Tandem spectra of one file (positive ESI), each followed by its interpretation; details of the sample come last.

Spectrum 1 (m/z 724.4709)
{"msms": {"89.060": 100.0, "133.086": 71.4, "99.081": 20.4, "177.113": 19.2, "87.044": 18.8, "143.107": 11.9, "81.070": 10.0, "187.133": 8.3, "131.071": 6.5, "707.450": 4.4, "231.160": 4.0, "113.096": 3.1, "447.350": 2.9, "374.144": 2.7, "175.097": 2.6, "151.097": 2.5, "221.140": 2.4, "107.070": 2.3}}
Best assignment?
Ion formula probably C32H70NO16+. Confidence 0.59. RT = 5.7 min.
Structure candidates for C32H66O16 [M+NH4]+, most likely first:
  OCCOCCOCCOCCOCCOCCOCCOCCCCOCCOCCOCCOCCOCCOCCOCCO (in silico): 0.11
  CCOCCOCCOCCOCCOCCOCCOCCOCCOCCOCCOCCOCCOCCOCCOCCO: 0.04
  other: 0.85
Assigned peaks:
  81.070 C6H9+
  87.044 C4H7O2+
  89.060 C4H9O2+
  99.081 C6H11O+
  131.071 C6H11O3+
  133.086 C6H13O3+
  143.107 C8H15O2+
  177.113 C8H17O4+
  187.133 C10H19O3+

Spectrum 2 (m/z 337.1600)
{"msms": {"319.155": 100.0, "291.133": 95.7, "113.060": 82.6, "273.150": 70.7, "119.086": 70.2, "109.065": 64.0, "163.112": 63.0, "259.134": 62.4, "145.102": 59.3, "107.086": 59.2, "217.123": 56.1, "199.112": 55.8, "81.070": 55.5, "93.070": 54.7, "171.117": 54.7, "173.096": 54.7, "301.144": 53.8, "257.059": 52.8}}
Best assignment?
Reads as calcium adduct ion (CaC13H31NO4S+). A better scan would help confirm this. Confidence 0.57. RT = 6.0 min

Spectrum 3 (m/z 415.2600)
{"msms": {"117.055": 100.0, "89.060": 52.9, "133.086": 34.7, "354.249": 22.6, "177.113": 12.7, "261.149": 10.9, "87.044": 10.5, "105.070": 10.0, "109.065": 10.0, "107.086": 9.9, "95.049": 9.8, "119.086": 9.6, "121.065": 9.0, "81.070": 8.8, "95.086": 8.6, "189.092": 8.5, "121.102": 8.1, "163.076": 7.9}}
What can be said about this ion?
By mass alone: 133.086 C6H13O3+, 121.102 C9H13+, 121.065 C8H9O+, 119.086 C9H11+, 117.055 C5H9O3+, 109.065 C7H9O+, 107.086 C8H11+, 105.070 C8H9+, 95.086 C7H11+, 95.049 C6H7O+, 89.060 C4H9O2+, 87.044 C4H7O2+, 81.070 C6H9+. Often a marker: 133.086 (polyethylene glycol unit), 89.060 (polyethylene glycol unit); isomers are possible. RT = 5.7 min

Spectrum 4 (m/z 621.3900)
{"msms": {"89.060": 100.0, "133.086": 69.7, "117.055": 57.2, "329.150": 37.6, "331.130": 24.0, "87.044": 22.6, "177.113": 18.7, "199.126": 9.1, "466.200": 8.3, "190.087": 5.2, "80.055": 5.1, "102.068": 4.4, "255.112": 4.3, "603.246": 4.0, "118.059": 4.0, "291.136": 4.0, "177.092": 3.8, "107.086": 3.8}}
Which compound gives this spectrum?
Likely formula C27H54O14 ([M+NH4]+, ion C27H58NO14+). What was isolated is the M+1 isotope of that ion. Confidence 0.76. RT = 5.9 min

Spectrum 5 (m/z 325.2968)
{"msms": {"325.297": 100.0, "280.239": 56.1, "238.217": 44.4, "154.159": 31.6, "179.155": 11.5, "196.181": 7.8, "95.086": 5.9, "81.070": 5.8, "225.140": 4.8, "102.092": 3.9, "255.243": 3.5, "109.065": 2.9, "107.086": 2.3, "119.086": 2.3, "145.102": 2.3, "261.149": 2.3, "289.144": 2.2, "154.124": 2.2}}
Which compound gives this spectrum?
Likely formula C18H36N4O ([M+H]+, ion C18H37N4O+). Confidence 0.83. RT = 5.9 min.
Assigned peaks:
  81.070 C6H9+
  95.086 C7H11+
  102.092 C5H12NO+
  107.086 C8H11+
  109.065 C7H9O+
  119.086 C9H11+
  145.102 C11H13+
  154.159 C10H20N+
  179.155 C11H19N2+
  196.181 C11H22N3+
  238.217 C15H28NO+ loss of C3H9N3
  255.243 C15H31N2O+ loss of C3H6N2
  280.239 C16H30N3O+ loss of C2H7N
  325.297 C18H37N4O+ precursor

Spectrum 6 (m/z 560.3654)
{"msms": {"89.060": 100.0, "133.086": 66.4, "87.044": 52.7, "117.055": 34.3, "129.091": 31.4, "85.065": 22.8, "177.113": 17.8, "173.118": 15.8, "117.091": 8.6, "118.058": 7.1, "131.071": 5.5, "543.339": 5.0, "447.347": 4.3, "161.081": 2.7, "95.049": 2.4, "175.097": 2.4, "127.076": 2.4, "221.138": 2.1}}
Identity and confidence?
Tentatively C=CCOCCOCCOCCOCCOCCOCCOCCOCCOCCOCCOCCO (C25H50O12, [M+NH4]+). Confidence 0.62. RT = 5.7 min.
Structure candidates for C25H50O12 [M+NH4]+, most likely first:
  C=CCOCCOCCOCCOCCOCCOCCOCCOCCOCCOCCOCCO: 0.62
  other: 0.38
Assigned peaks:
  85.065 C5H9O+
  87.044 C4H7O2+
  89.060 C4H9O2+
  117.055 C5H9O3+
  117.091 C6H13O2+
  129.091 C7H13O2+
  131.071 C6H11O3+
  133.086 C6H13O3+
  173.118 C9H17O3+
  177.113 C8H17O4+
  543.339 C25H51O12+ loss of NH3

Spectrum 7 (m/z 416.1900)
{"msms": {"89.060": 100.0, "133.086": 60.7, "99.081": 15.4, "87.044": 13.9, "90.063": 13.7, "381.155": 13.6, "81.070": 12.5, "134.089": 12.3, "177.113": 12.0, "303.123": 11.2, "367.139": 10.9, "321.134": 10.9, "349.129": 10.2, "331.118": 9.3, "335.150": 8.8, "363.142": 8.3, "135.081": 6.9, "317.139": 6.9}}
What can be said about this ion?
Candidate ion formulas, none certain: C17H31NNaO9+, score 0.11. By mass alone: 135.081 C9H11O+, 133.086 C6H13O3+, 99.081 C6H11O+, 89.060 C4H9O2+, 87.044 C4H7O2+, 81.070 C6H9+. Often a marker: 133.086 (polyethylene glycol unit), 89.060 (polyethylene glycol unit); isomers are possible. RT = 5.9 min

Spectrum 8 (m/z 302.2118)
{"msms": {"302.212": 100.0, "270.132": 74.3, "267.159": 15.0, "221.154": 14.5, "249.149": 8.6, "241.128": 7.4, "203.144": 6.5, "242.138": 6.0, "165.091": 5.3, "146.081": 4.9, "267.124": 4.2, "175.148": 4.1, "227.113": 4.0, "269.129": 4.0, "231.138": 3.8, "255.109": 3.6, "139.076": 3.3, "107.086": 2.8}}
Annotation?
By mass alone: 165.091 C10H13O2+. RT = 5.7 min

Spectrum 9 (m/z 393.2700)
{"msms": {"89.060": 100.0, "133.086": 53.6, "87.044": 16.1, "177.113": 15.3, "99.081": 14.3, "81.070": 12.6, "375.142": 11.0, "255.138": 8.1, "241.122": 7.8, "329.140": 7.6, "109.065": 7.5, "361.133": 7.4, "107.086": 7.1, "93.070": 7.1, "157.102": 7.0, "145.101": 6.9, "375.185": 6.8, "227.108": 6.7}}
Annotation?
By mass alone: 157.102 C12H13+, 145.101 C11H13+, 133.086 C6H13O3+, 109.065 C7H9O+, 107.086 C8H11+, 99.081 C6H11O+, 93.070 C7H9+, 89.060 C4H9O2+, 87.044 C4H7O2+, 81.070 C6H9+. Often a marker: 133.086 (polyethylene glycol unit), 89.060 (polyethylene glycol unit); isomers are possible. RT = 5.8 min

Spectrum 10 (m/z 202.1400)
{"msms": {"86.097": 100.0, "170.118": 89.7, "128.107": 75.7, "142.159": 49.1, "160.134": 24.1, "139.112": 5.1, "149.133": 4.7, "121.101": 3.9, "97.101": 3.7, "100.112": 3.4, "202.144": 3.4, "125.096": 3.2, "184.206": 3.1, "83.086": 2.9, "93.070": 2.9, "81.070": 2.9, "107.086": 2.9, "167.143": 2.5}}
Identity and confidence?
No annotation. RT = 5.9 min

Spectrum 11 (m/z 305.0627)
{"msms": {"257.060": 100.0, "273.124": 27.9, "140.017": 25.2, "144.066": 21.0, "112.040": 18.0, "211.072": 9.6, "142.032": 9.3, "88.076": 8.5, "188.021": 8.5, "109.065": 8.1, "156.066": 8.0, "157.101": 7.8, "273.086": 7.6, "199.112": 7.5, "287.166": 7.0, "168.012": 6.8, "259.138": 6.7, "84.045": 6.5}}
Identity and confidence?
Ion formula probably C11H17N2O4S2+. A better scan would help confirm this. Confidence 0.89. RT = 5.8 min.
Assigned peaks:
  84.045 C4H6NO+
  88.076 C4H10NO+
  109.065 C7H9O+
  112.040 C5H6NO2+
  140.017 C6H6NOS+
  142.032 C6H8NOS+
  144.066 C6H10NO3+
  156.066 C7H10NO3+
  168.012 C7H6NO2S+
  188.021 C7H10NOS2+
  211.072 C9H11N2O4+ loss of C2H6S2
  257.060 C10H13N2O4S+ loss of CH4S

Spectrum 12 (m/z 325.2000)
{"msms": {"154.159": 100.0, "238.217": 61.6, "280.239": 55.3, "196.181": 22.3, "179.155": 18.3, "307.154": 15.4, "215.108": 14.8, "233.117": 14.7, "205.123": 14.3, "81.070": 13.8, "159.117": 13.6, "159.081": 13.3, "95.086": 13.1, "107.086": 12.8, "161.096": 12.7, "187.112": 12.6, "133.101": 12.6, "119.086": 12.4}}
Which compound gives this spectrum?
By mass alone: 159.117 C12H15+, 154.159 C10H20N+, 133.101 C10H13+, 119.086 C9H11+, 107.086 C8H11+, 95.086 C7H11+, 81.070 C6H9+. RT = 5.7 min

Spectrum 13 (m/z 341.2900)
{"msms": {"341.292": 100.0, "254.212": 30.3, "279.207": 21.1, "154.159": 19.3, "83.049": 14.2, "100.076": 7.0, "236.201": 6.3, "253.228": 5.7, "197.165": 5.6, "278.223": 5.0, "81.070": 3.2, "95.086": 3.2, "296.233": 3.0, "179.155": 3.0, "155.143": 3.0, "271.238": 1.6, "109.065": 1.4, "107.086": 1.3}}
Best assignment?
By mass alone: 154.159 C10H20N+, 100.076 C5H10NO+, 95.086 C7H11+, 83.049 C5H7O+, 81.070 C6H9+. RT = 6.0 min

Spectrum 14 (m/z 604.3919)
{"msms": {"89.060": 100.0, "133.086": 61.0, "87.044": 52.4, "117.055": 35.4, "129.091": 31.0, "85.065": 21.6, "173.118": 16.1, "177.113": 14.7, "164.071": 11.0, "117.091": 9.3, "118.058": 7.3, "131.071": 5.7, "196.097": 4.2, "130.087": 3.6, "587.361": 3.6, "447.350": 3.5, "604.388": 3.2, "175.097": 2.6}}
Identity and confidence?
Tentatively C=CCOCCOCCOCCOCCOCCOCCOCCOCCOCCOCCOCCOCCO (C27H54O13, [M+NH4]+). Confidence 0.55. RT = 5.9 min.
Structure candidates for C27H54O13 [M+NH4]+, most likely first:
  C=CCOCCOCCOCCOCCOCCOCCOCCOCCOCCOCCOCCOCCO: 0.55
  other: 0.45
Assigned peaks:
  85.065 C5H9O+
  87.044 C4H7O2+
  89.060 C4H9O2+
  117.055 C5H9O3+
  117.091 C6H13O2+
  129.091 C7H13O2+
  131.071 C6H11O3+
  133.086 C6H13O3+
  164.071 C9H10NO2+
  173.118 C9H17O3+
  177.113 C8H17O4+
  196.097 C10H14NO3+
  604.388 C27H58NO13+ precursor

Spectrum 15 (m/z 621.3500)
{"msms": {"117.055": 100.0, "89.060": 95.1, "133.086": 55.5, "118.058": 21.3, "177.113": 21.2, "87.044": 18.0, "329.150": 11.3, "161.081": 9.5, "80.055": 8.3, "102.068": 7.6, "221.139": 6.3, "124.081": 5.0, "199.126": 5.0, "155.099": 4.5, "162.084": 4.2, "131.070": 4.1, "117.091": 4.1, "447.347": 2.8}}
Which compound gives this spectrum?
By mass alone: 161.081 C7H13O4+, 133.086 C6H13O3+, 117.055 C5H9O3+, 89.060 C4H9O2+, 87.044 C4H7O2+. Often a marker: 133.086 (polyethylene glycol unit), 89.060 (polyethylene glycol unit); isomers are possible. RT = 5.9 min

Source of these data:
Source given for the study: environmental samples
Mass spectrometer: Q Exactive
Material: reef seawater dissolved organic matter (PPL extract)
Extract: solid-phase extraction (PPL)
Setting: coral reef, Moorea
Project: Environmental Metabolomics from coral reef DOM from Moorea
